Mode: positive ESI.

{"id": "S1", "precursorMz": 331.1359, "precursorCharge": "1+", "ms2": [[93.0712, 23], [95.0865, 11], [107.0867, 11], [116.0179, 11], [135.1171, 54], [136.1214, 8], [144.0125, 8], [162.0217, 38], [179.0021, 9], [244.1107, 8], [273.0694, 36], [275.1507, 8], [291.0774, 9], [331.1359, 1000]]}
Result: Ion formula C13H24NaO8+; adduct and structure open. Another ion of the same compound would help confirm this. RT 2.0 min.

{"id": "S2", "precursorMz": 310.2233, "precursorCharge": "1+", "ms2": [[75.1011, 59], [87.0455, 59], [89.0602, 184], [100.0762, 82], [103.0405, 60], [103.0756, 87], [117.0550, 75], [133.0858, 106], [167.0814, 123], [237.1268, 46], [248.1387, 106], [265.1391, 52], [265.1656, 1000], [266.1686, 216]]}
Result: Ranked ion formulas (unconfirmed): C14H32NO6+ (63% of fragment height). Neutral losses: C2H7N to 265.1656. By mass alone: 89.0602 C4H9O2+, 87.0455 C4H7O2+. RT 2.1 min.

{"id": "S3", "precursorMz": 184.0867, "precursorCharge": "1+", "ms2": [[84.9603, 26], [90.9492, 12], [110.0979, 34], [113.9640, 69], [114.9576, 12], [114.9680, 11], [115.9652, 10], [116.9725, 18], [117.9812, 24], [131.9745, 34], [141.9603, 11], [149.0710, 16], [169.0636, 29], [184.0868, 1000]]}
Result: Likely inorganic or metal-containing ion. RT 2.2 min.

{"id": "S4", "precursorMz": 342.2484, "precursorCharge": "1+", "ms2": [[87.0455, 57, "C4H7O2+"], [89.0602, 611, "C4H9O2+"], [103.0393, 86, "C4H7O3+"], [103.0757, 894, "C5H11O2+"], [104.0795, 48], [133.0859, 532], [147.1014, 363, "C7H15O3+"], [149.0709, 91], [177.1121, 148, "C8H17O4+"], [209.1414, 49], [297.1590, 69], [297.1902, 1000, "C13H29O7+ (C2H7N lost)"], [298.1940, 178], [342.2481, 284, "C15H36NO7+ precursor"]]}
Result: C15H36NO7+; most likely C15H32O7 as [M+NH4]+. No structure assigned. A better scan would help confirm this. RT 2.1 min.

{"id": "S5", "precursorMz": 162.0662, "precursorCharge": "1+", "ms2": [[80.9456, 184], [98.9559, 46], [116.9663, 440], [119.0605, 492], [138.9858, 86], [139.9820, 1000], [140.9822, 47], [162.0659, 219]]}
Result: C8H8N3O+; most likely C8H7N3O as [M+H]+. No structure assigned. Some main peaks are unassigned, so the spectrum may be mixed. RT 1.9 min.

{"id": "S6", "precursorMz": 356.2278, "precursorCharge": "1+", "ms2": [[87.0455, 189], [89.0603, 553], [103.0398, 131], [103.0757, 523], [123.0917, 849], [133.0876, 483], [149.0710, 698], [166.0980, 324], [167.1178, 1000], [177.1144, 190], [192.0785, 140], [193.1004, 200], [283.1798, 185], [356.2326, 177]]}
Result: By mass alone: 89.0603 C4H9O2+, 87.0455 C4H7O2+. RT 2.1 min.

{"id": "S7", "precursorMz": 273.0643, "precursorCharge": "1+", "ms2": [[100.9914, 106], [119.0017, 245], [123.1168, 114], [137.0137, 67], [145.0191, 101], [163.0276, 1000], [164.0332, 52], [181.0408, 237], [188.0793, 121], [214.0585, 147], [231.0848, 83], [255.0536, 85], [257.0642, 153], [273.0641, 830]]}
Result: Ranked ion formulas (unconfirmed): C9H13N4O4S+ (72% of fragment height). RT 1.9 min.

{"id": "S8", "precursorMz": 289.1517, "precursorCharge": "1+", "ms2": [[111.0455, 105, "C6H7O2+"], [114.0929, 143, "C6H12NO+"], [116.9647, 80], [129.0556, 74, "C6H9O3+"], [134.9753, 41], [145.0755, 412], [155.0723, 67], [158.1197, 333, "C8H16NO2+"], [159.1230, 43], [173.0823, 42], [178.9999, 341], [189.0631, 140, "C8H10N2NaO2+"], [271.0309, 90], [289.1521, 1000, "C14H22N2NaO3+ precursor"]]}
Result: Ion formula probably C14H22N2NaO3+. Another ion of the same compound would help confirm this. RT 2.0 min.

{"id": "S9", "precursorMz": 252.1438, "precursorCharge": "1+", "ms2": [[89.0602, 108, "C4H9O2+"], [101.0601, 179, "C5H9O2+"], [103.0757, 77, "C5H11O2+"], [111.0443, 355, "C6H7O2+"], [129.0547, 167, "C6H9O3+"], [149.0708, 76], [155.0701, 386], [163.0276, 87], [173.0807, 885, "C8H13O4+ (C2H9NO2 lost)"], [174.0841, 83], [192.0766, 271], [217.1068, 1000, "C10H17O5+ (H2O + NH3 lost)"], [218.1102, 124], [235.0824, 146]]}
Result: Tentatively 6-[2-(2-hydroxyethoxy)ethoxy]-6-oxohexanoic acid, O=C(O)CCCCC(=O)OCCOCCO or a related isomer (C10H18O6, [M+NH4]+). RT 1.9 min.
Ranked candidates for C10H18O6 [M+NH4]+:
6-[2-(2-hydroxyethoxy)ethoxy]-6-oxohexanoic acid, O=C(O)CCCCC(=O)OCCOCCO (41%)
bis(2-hydroxyethyl) hexanedioate, O=C(CCCCC(=O)OCCO)OCCO (22%)
bis(2-hydroxyethyl) 3-methylpentanedioate, CC(CC(=O)OCCO)CC(=O)OCCO (4%)
not listed (33%)

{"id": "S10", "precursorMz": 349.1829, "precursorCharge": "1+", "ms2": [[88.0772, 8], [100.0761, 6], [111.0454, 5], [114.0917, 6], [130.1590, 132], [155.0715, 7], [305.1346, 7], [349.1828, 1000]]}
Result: Ion formula probably C14H30NaO8+. Another ion of the same compound would help confirm this. RT 1.9 min.

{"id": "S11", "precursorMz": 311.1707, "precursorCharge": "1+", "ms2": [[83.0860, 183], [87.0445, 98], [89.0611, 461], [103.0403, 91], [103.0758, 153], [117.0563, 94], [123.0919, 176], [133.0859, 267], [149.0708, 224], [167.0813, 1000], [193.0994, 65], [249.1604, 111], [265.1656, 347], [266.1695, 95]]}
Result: Ion formula probably C13H27O8+. Some main peaks are unassigned, so the spectrum may be mixed. RT 2.1 min.

{"id": "S12", "precursorMz": 433.2064, "precursorCharge": "1+", "ms2": [[83.0496, 74, "C5H7O+"], [111.0443, 149, "C6H7O2+"], [127.0754, 52, "C7H11O2+"], [129.0547, 41, "C6H9O3+"], [155.0701, 1000], [156.0735, 99], [173.0807, 191, "C8H13O4+"], [217.1068, 137, "C10H17O5+"], [389.1801, 63, "C18H29O9+ (C2H4O lost)"], [433.2066, 256, "C20H33O10+ precursor"]]}
Result: Tentatively 1,4,7,14,17,20-hexaoxacyclohexacosane-8,13,21,26-tetrone, O=C1CCCCC(=O)OCCOCCOC(=O)CCCCC(=O)OCCOCCO1 (C20H32O10, [M+H]+). Class: Carboxylic acids and derivatives. RT 2.2 min.
Ranked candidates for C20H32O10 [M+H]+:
1,4,7,14,17,20-hexaoxacyclohexacosane-8,13,21,26-tetrone, O=C1CCCCC(=O)OCCOCCOC(=O)CCCCC(=O)OCCOCCO1 (67%)
not listed (33%)

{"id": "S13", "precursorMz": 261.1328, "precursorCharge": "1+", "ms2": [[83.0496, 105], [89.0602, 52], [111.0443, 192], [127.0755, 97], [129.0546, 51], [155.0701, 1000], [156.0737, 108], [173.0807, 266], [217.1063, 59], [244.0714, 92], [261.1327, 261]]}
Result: Likely magnesium adduct ion: MgC12H19N3O2+. RT 2.2 min.

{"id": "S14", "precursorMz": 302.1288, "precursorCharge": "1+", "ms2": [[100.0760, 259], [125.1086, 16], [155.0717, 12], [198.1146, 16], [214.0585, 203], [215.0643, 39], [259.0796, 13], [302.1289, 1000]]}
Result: Ranked ion formulas (unconfirmed): C16H20N3OS+ (100% of fragment height). By mass alone: 125.1086 C7H13N2+. RT 2.1 min.

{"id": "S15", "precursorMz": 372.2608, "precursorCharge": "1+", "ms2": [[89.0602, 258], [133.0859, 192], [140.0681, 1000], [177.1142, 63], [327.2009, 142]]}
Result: Ion formula probably C16H38NO8+. A better scan would help confirm this. Some main peaks are unassigned, so the spectrum may be mixed. RT 1.9 min.

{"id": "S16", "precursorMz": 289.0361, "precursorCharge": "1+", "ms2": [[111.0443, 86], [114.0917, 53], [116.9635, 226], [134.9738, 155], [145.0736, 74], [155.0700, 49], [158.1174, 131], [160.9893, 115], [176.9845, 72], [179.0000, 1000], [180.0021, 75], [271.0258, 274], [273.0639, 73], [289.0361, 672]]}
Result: Likely metal adduct ion. RT 2.0 min.

{"id": "S17", "precursorMz": 280.1751, "precursorCharge": "1+", "ms2": [[88.0762, 1000], [89.0601, 203, "C4H9O2+"], [89.0804, 87], [107.0704, 82, "C4H11O3+"], [149.0235, 105], [151.0341, 74], [155.0724, 86], [173.0806, 143], [175.0501, 75], [192.0794, 212], [193.0999, 103], [217.1069, 88, "C10H17O5+ (C2H9NO lost)"], [219.0761, 321], [237.0902, 125]]}
Result: Ion formula probably C12H26NO6+. A better scan would help confirm this. RT 1.9 min.

{"id": "S18", "precursorMz": 301.1259, "precursorCharge": "1+", "ms2": [[100.0761, 16, "C5H10NO+"], [123.0933, 8, "C7H11N2+"], [214.0584, 141, "C9H9N3NaO2+ (C4H9NO lost)"], [215.0615, 17], [301.1257, 1000, "C13H18N4NaO3+ precursor"]]}
Result: C13H18N4NaO3+; most likely C13H18N4O3 as [M+Na]+. No structure assigned. Another ion of the same compound would help confirm this. RT 2.0 min.

{"id": "S19", "precursorMz": 388.2542, "precursorCharge": "1+", "ms2": [[83.0497, 90, "C5H7O+"], [89.0602, 740, "C4H9O2+"], [111.0443, 143, "C6H7O2+"], [129.0546, 70, "C6H9O3+"], [133.0858, 491], [134.0911, 43], [155.0701, 1000], [156.0758, 58], [173.0807, 285, "C8H13O4+"], [177.1119, 148, "C8H17O4+"], [217.1069, 172], [345.1532, 64], [371.2272, 143, "C16H35O9+ (NH3 lost)"]]}
Result: Tentatively Octaethylene glycol, OCCOCCOCCOCCOCCOCCOCCOCCO (C16H34O9, [M+NH4]+). Class: Organooxygen compounds. RT 2.0 min.
Ranked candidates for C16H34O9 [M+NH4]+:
Octaethylene glycol, OCCOCCOCCOCCOCCOCCOCCOCCO (54%)
not listed (46%)

{"id": "S20", "precursorMz": 267.1699, "precursorCharge": "1+", "ms2": [[83.0861, 280, "C6H11+"], [123.0918, 42, "C7H11N2+"], [124.0758, 42, "C7H10NO+"], [149.0709, 429, "C8H9N2O+"], [150.0744, 40], [167.0815, 1000, "C8H11N2O2+"], [168.0850, 97]]}
Result: Ion formula probably C14H23N2O3+. RT 2.1 min.

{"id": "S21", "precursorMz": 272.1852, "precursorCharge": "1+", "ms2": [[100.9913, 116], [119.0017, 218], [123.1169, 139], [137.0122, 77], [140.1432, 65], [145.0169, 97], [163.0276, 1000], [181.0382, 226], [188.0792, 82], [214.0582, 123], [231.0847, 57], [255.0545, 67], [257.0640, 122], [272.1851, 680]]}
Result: Ion formula probably C14H26NO4+. A better scan would help confirm this. Some main peaks are unassigned, so the spectrum may be mixed. RT 1.9 min.

{"id": "S22", "precursorMz": 450.2332, "precursorCharge": "1+", "ms2": [[83.0505, 57, "C5H7O+"], [111.0456, 137, "C6H7O2+"], [155.0702, 1000], [156.0739, 86], [173.0808, 226, "C8H13O4+"], [184.0897, 58], [217.1102, 145], [389.1808, 119, "C18H29O9+ (C2H7NO lost)"], [433.2063, 717, "C20H33O10+ (NH3 lost)"], [434.2106, 179]]}
Result: [M+NH4]+ of C20H32O10, probably 1,4,7,14,17,20-hexaoxacyclohexacosane-8,13,21,26-tetrone, O=C1CCCCC(=O)OCCOCCOC(=O)CCCCC(=O)OCCOCCO1. Class: Carboxylic acids and derivatives. RT 2.0 min.
Ranked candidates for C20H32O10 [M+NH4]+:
1,4,7,14,17,20-hexaoxacyclohexacosane-8,13,21,26-tetrone, O=C1CCCCC(=O)OCCOCCOC(=O)CCCCC(=O)OCCOCCO1 (74%)
not listed (26%)

{"id": "S23", "precursorMz": 287.1473, "precursorCharge": "1+", "ms2": [[90.9778, 52, "C3NaO2+"], [114.0926, 46, "C6H12NO+"], [140.0723, 62, "C7H10NO2+"], [145.0750, 54], [158.1181, 110, "C8H16NO2+"], [179.0025, 83], [214.0585, 539, "C9H9N3NaO2+ (C4H11N lost)"], [215.0646, 63], [215.0848, 107], [287.1472, 1000, "C13H20N4NaO2+ precursor"]]}
Result: Ion formula probably C13H20N4NaO2+. Another ion of the same compound would help confirm this. RT 2.1 min.

{"id": "S24", "precursorMz": 324.2022, "precursorCharge": "1+", "ms2": [[88.0762, 1000], [89.0610, 123, "C4H9O2+"], [100.0762, 335], [103.0402, 84, "C4H7O3+"], [111.0455, 132, "C6H7O2+"], [155.0721, 169], [173.0805, 216, "C8H13O4+"], [192.0760, 315], [215.0059, 104], [217.1066, 261], [218.1137, 98], [253.0544, 206], [261.1358, 82, "C12H21O6+ (C2H9NO lost)"], [279.1453, 408, "C12H23O7+ (C2H7N lost)"]]}
Result: Ion formula C14H30NO7+; adduct and structure open. A better scan would help confirm this. RT 1.9 min.

{"id": "S25", "precursorMz": 333.1519, "precursorCharge": "1+", "ms2": [[231.0866, 5], [275.1505, 12, "C13H23O6+ (H3NaO2 lost)"], [287.1514, 11], [333.1516, 1000, "C13H26NaO8+ precursor"]]}
Result: C13H26NaO8+; most likely C13H26O8 as [M+Na]+. No structure assigned. A better scan would help confirm this. RT 2.1 min.

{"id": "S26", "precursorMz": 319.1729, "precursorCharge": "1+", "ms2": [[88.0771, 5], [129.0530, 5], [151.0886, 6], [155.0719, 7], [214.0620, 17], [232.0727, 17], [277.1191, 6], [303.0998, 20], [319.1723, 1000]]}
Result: Ion formula probably C13H28NaO7+. Another ion of the same compound would help confirm this. RT 2.2 min.

{"id": "S27", "precursorMz": 336.1427, "precursorCharge": "1+", "ms2": [[88.0769, 5, "C4H10NO+"], [145.0752, 15], [188.0812, 16], [214.0584, 129, "C9H9N3NaO2+"], [215.0633, 8], [319.1164, 36, "C16H16N4NaO2+ (NH3 lost)"], [336.1427, 1000, "C16H19N5NaO2+ precursor"]]}
Result: C16H19N5NaO2+; most likely C16H19N5O2 as [M+Na]+. No structure assigned. RT 2.2 min.

{"id": "S28", "precursorMz": 279.1433, "precursorCharge": "1+", "ms2": [[88.0762, 649], [89.0601, 144, "C4H9O2+"], [111.0443, 221, "C6H7O2+"], [125.1074, 94], [129.0544, 109, "C6H9O3+"], [149.0234, 347, "C8H5O3+"], [155.0702, 740], [173.0807, 1000, "C8H13O4+"], [174.0867, 110], [192.0765, 138], [193.0972, 101], [217.1074, 242, "C10H17O5+ (C2H6O2 lost)"], [219.0760, 311], [261.1331, 309, "C12H21O6+ (H2O lost)"]]}
Result: Tentatively O=C(CCCCC(=O)OCCOCCO)OCCO or a related isomer (C12H22O7, [M+H]+). Class: Fatty Acyls. RT 2.1 min.
Ranked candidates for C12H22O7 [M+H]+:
O=C(CCCCC(=O)OCCOCCO)OCCO (27%)
6-[2-[2-(2-hydroxyethoxy)ethoxy]ethoxy]-6-oxohexanoic acid, O=C(O)CCCCC(=O)OCCOCCOCCO (3%)
not listed (70%)

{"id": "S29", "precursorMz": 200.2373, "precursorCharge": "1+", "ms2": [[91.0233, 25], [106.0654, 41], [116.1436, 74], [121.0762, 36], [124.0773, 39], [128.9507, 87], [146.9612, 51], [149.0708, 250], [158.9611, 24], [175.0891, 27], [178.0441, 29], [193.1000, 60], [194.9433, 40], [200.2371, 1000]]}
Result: Ion formula probably C13H30N+. A better scan would help confirm this. RT 2.2 min.

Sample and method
Sample origin: Homo sapiens
MS platform: Q Exactive
Preparation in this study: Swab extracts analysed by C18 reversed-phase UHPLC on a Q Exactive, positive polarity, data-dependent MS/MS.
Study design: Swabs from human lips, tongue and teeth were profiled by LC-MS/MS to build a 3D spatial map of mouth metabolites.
Method: C18 RP-UHPLC, Q Exactive, positive mode
Material: mouth swab
Title: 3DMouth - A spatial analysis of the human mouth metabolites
Keywords: Human, Swab, Mouth, Teeth
